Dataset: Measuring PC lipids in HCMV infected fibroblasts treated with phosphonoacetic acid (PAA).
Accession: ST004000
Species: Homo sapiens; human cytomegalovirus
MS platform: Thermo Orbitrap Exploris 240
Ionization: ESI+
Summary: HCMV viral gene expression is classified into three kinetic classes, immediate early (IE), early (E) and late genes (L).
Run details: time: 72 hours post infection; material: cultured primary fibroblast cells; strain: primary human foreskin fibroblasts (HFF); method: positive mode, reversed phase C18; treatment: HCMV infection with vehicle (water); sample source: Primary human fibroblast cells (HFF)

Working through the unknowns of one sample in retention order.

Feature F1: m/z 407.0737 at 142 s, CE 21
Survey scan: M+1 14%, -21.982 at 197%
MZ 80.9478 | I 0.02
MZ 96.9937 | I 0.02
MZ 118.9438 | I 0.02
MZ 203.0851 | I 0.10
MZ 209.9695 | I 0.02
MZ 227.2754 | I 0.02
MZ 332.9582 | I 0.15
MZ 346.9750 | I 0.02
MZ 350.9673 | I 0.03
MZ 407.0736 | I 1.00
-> Tentative composition C20H16NaO8+. Another ion of the same compound would help confirm this.

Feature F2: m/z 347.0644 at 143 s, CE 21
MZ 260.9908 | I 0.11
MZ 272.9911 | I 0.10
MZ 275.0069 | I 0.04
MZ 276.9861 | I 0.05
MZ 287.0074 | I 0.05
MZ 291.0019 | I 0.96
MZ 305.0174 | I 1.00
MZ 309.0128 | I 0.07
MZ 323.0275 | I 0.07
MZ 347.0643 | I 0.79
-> Neutral losses: C3H6 to 305.0174, C4H8 to 291.0019. Tentative formulas, best first: C12H16N2O8P+ 0.16; C18H20BrO2+ 0.12.

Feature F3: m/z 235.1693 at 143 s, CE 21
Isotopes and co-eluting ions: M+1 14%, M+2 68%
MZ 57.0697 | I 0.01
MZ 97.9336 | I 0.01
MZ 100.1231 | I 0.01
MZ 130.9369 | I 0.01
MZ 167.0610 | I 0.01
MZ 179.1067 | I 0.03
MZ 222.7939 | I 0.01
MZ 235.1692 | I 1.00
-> Tentative composition C15H23O2+.

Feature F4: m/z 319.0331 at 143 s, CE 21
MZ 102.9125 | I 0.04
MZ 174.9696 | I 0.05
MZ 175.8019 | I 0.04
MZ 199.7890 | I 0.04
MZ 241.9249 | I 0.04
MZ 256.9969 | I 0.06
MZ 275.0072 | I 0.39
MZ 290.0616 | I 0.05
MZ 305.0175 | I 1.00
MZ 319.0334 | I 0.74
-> Tentative formulas, best first: C8H15O11S+ 0.19.

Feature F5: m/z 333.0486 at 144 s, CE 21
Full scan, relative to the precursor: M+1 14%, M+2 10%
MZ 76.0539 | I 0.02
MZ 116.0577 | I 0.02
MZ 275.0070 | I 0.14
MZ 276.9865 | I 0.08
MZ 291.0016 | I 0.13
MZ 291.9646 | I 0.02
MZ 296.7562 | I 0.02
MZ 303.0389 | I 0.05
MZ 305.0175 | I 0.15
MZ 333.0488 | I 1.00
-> Reads as metal adduct ion.

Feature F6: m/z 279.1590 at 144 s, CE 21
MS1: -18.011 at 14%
MZ 52.0454 | I 0.08
MZ 57.0700 | I 0.16 | annotation C4H9+
MZ 104.8931 | I 0.07
MZ 149.0232 | I 1.00 | annotation C8H5O3+
MZ 167.0340 | I 0.37 | annotation C8H7O4+
MZ 203.0854 | I 0.52
MZ 223.0754 | I 0.11
MZ 279.1584 | I 0.19 | annotation C16H23O4+ (precursor)
-> [M+H]+ of C16H22O4; best candidate, uncertain: MEHP, CCCCC(CC)COC(=O)c1ccccc1C(=O)O. Likely class: Benzene and substituted derivatives.
Candidates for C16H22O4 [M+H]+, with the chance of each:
  MEHP, CCCCC(CC)COC(=O)c1ccccc1C(=O)O: 0.63
  Octyl hydrogen phthalate, CCCCCCCCOC(=O)c1ccccc1C(=O)O: 0.04
  none of these: 0.33

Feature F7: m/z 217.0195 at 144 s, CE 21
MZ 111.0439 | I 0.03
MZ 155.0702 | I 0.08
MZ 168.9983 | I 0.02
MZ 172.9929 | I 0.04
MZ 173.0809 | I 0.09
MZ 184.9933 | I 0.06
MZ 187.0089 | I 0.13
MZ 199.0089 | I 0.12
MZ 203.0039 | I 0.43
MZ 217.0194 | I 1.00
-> Neutral losses: H2O to 199.0089, CH2O to 187.0089, CH4O to 184.9933. Tentative formulas, best first: C8H10ClN2OS+ 0.59; C7H10N2O2PS+ 0.26. If right, neutral C8H9ClN2OS, [M+H]+. Assuming C8H10ClN2OS+: peaks explained: 203.0039 C7H8ClN2OS+, 199.0089 C8H8ClN2S+, 187.0089 C7H8ClN2S+, 184.9933 C7H6ClN2S+, 172.9929 C6H6ClN2S+.

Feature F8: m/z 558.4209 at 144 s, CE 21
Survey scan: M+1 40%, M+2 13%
MZ 59.0492 | I 0.51 | annotation C3H7O+
MZ 115.0754 | I 0.07 | annotation C6H11O2+
MZ 117.0910 | I 0.41 | annotation C6H13O2+
MZ 175.1329 | I 0.23 | annotation C9H19O3+
MZ 203.0853 | I 0.18
MZ 233.1747 | I 0.12 | annotation C12H25O4+
MZ 291.2171 | I 0.04 | annotation C15H31O5+
MZ 527.5800 | I 0.03
MZ 541.3940 | I 0.24 | annotation C27H57O10+ (loss of NH3)
MZ 558.4208 | I 1.00 | annotation C27H60NO10+ (precursor)
-> Likely PPG (9), CC(O)COC(C)COC(C)COC(C)COC(C)COC(C)COC(C)COC(C)COC(C)CO (C27H56O10, [M+NH4]+). Likely class: Organooxygen compounds.
Candidates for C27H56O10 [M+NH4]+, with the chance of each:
  PPG (9), CC(O)COC(C)COC(C)COC(C)COC(C)COC(C)COC(C)COC(C)COC(C)CO: 0.84
  none of these: 0.16

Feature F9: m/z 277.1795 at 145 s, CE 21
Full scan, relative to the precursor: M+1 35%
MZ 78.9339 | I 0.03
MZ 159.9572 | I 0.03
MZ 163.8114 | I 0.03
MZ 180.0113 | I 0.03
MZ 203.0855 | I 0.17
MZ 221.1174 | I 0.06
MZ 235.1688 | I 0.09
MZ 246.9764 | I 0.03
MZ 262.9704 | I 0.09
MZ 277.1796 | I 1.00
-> Tentative composition C17H25O3+. This scan alone may not settle the call.

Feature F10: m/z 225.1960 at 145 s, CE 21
MZ 68.9659 | I 0.02
MZ 88.1122 | I 0.02 | annotation C5H14N+
MZ 100.1121 | I 0.05 | annotation C6H14N+ from *NC1CCCCC1
MZ 102.1277 | I 0.13 | annotation C6H16N+
MZ 164.0899 | I 0.02
MZ 167.8846 | I 0.02
MZ 197.0961 | I 0.04
MZ 225.1962 | I 1.00 | annotation C13H25N2O+ (precursor)
-> Likely Dicyclohexylurea, O=C(NC1CCCCC1)NC1CCCCC1 (C13H24N2O, [M+H]+). Likely class: Organic carbonic acids and derivatives.
Candidates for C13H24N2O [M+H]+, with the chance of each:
  Dicyclohexylurea, O=C(NC1CCCCC1)NC1CCCCC1: 0.88
  none of these: 0.12

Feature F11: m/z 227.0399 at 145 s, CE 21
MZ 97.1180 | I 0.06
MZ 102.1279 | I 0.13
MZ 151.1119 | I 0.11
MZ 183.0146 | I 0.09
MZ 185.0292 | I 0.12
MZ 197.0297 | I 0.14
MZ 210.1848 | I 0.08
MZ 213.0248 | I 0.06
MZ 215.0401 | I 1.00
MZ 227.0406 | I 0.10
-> Neutral losses: CH2O to 197.0297, C2H2O to 185.0292.

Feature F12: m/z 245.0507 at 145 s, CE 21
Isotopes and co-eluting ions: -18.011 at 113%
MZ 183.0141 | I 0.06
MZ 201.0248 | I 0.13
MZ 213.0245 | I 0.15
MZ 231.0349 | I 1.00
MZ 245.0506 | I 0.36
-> Neutral losses: CH4O to 213.0245. Tentative formulas, best first: C10H14ClN2OS+ 0.68; C9H14N2O2PS+ 0.26. If right, neutral C10H13ClN2OS, [M+H]+. Assuming C10H14ClN2OS+: fragment formulas: 231.0349 C9H12ClN2OS+, 213.0245 C9H10ClN2S+, 201.0248 C8H10ClN2S+.

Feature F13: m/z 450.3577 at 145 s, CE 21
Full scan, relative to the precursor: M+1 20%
MZ 60.0808 | I 1.00 | annotation C3H10N+
MZ 68.9786 | I 0.08
MZ 88.1123 | I 0.12 | annotation C5H14N+
MZ 105.9601 | I 0.08
MZ 126.1297 | I 0.09
MZ 201.1467 | I 0.09
MZ 203.0856 | I 0.41
MZ 341.1443 | I 0.08
MZ 427.0147 | I 0.09
MZ 450.3566 | I 0.18 | annotation C27H48NO4+ (precursor)
-> Tentative composition C27H48NO4+. This scan alone may not settle the call.

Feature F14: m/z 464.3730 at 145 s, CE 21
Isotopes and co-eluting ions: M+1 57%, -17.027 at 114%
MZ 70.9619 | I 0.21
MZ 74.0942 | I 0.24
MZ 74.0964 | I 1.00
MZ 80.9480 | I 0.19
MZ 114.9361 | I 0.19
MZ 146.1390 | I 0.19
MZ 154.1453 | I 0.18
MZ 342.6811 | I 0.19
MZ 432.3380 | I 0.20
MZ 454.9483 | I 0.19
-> Tentative composition C28H50NO4+. This scan alone may not settle the call. Some main peaks are unassigned, so the spectrum may be mixed.

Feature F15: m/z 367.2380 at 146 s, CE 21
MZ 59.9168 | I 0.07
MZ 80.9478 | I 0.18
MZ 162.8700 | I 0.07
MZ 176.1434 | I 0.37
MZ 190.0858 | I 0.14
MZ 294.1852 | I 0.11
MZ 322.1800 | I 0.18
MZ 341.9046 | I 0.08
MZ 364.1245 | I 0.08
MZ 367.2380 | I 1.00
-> Neutral losses: C2H7N to 322.1800.

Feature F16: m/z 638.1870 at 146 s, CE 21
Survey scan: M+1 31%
MZ 193.0496 | I 0.06 | annotation C10H9O4+
MZ 577.1336 | I 0.08 | annotation C30H25O12+ (loss of C2H7NO)
MZ 621.1597 | I 1.00 | annotation C32H29O13+ (loss of NH3)
MZ 638.1855 | I 0.14 | annotation C32H32NO13+ (precursor)
-> Tentative composition C32H32NO13+.

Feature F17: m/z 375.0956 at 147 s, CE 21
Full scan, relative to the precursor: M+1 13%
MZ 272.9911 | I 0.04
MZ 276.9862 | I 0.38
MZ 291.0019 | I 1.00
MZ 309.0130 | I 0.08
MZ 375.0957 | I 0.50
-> Tentative formulas, best first: C20H24BrO2+ 0.38.

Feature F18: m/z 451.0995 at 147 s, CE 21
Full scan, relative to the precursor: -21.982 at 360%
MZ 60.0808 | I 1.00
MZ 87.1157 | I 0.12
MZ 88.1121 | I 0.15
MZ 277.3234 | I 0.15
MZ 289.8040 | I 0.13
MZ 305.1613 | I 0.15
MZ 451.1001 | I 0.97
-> No confident match or formula.

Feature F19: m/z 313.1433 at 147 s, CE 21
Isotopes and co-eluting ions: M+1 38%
MZ 80.9480 | I 0.22
MZ 113.1113 | I 0.27
MZ 125.9493 | I 0.26
MZ 130.1572 | I 0.21
MZ 203.0852 | I 1.00 | annotation C16H11+
-> Tentative composition C19H21O4+.

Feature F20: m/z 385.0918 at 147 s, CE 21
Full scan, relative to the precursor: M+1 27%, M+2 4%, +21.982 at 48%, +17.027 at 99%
MZ 175.0396 | I 0.01 | annotation C10H7O3+
MZ 193.0498 | I 0.02 | annotation C10H9O4+
MZ 203.0853 | I 0.02 | annotation C16H11+
MZ 341.0654 | I 0.04 | annotation C18H13O7+ (loss of C2H4O)
MZ 359.0757 | I 0.05 | annotation C18H15O8+ (loss of C2H2)
MZ 385.0918 | I 1.00 | annotation C20H17O8+ (precursor)
-> Tentative composition C20H17O8+.

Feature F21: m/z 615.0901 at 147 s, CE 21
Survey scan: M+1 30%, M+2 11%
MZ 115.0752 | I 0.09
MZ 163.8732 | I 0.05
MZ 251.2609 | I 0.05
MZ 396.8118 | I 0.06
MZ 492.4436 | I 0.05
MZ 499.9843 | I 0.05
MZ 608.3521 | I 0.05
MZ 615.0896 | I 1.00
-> Tentative composition C30H24KO12+. Another ion of the same compound would help confirm this.

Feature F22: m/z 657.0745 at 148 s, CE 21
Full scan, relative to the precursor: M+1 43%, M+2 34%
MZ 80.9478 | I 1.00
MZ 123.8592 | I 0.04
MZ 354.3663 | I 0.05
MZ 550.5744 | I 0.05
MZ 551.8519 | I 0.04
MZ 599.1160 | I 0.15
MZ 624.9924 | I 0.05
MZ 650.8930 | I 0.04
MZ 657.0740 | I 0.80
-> Reads as inorganic or metal-containing ion.

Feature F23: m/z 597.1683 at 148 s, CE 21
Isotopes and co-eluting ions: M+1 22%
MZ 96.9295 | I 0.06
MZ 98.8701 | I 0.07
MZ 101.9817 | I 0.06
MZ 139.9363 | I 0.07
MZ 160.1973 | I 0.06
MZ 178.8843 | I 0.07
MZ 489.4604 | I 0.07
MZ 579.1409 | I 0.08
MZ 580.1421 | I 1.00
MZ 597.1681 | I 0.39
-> Neutral losses: NH3 to 580.1421. Tentative formulas, best first: C33H29N2O7S+ 0.39; C27H30N2NaO12+ 0.08.

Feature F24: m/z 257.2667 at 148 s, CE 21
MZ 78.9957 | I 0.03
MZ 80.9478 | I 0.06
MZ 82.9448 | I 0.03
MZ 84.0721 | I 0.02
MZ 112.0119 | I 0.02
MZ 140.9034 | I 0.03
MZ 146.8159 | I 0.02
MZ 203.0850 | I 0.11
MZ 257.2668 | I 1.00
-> Reads as inorganic or metal-containing ion. This scan alone may not settle the call.

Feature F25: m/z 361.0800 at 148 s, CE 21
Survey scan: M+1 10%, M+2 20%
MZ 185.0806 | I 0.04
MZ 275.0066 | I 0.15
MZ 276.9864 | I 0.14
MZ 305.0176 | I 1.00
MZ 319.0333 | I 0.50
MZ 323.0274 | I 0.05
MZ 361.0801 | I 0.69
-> Reads as metal adduct ion.

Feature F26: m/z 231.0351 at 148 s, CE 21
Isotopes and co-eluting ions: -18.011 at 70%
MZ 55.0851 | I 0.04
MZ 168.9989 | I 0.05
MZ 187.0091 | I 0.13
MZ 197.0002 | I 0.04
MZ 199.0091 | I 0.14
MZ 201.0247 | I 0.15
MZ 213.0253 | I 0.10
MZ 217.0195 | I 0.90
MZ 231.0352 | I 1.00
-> Reads as metal adduct ion.

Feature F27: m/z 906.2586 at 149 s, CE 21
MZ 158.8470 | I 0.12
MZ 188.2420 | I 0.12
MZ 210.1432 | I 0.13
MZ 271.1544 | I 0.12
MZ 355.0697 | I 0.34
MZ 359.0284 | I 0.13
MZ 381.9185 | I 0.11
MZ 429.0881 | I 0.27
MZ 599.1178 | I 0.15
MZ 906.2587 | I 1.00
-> Reads as siloxane background ion. This scan alone may not settle the call.

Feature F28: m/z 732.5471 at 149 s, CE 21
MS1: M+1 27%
MZ 96.8873 | I 0.04
MZ 117.0912 | I 0.17 | annotation C6H13O2+
MZ 145.0056 | I 0.05
MZ 175.1329 | I 0.09 | annotation C9H19O3+
MZ 175.9966 | I 0.05
MZ 190.0727 | I 0.05
MZ 225.0901 | I 0.05 | annotation C15H13O2+
MZ 561.1966 | I 0.05
MZ 715.5206 | I 0.10 | annotation C36H75O13+ (loss of NH3)
MZ 732.5455 | I 1.00 | annotation C36H78NO13+ (precursor)
-> Likely PPG (12), CC(O)COC(C)COC(C)COC(C)COC(C)COC(C)COC(C)COC(C)COC(C)COC(C)COC(C)COC(C)CO (C36H74O13, [M+NH4]+). Likely class: Organooxygen compounds. This scan alone may not settle the call.
Candidates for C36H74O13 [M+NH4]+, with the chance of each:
  PPG (12), CC(O)COC(C)COC(C)COC(C)COC(C)COC(C)COC(C)COC(C)COC(C)COC(C)COC(C)COC(C)CO: 0.83
  none of these: 0.17

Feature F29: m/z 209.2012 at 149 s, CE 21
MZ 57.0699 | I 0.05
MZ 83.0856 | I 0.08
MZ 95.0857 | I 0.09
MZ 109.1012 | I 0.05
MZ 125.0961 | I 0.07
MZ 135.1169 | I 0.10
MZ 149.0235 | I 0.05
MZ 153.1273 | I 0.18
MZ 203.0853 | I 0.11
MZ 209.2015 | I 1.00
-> Unassigned. The spectrum may be mixed.

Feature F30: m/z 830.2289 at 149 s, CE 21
MZ 172.9341 | I 0.08
MZ 193.0495 | I 0.33 | annotation C10H9O4+
MZ 196.9492 | I 0.08
MZ 279.1048 | I 0.10
MZ 385.0934 | I 0.08
MZ 505.8708 | I 0.11
MZ 599.1169 | I 0.11 | annotation C32H23O12+
MZ 744.3485 | I 0.09
MZ 813.2004 | I 1.00 | annotation C42H37O17+ (loss of NH3)
MZ 830.2303 | I 0.50 | annotation C42H40NO17+ (precursor)
-> [M+NH4]+ of C42H36O17; best candidate, uncertain: O=C1OCCOCCOC(=O)c2ccc(cc2)C(=O)OCCOC(=O)c2ccc(cc2)C(=O)OCCOC(=O)c2ccc(cc2)C(=O)OCCOC(=O)c2ccc1cc2.
Candidates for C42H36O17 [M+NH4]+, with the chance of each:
  O=C1OCCOCCOC(=O)c2ccc(cc2)C(=O)OCCOC(=O)c2ccc(cc2)C(=O)OCCOC(=O)c2ccc(cc2)C(=O)OCCOC(=O)c2ccc1cc2: 0.50
  none of these: 0.50
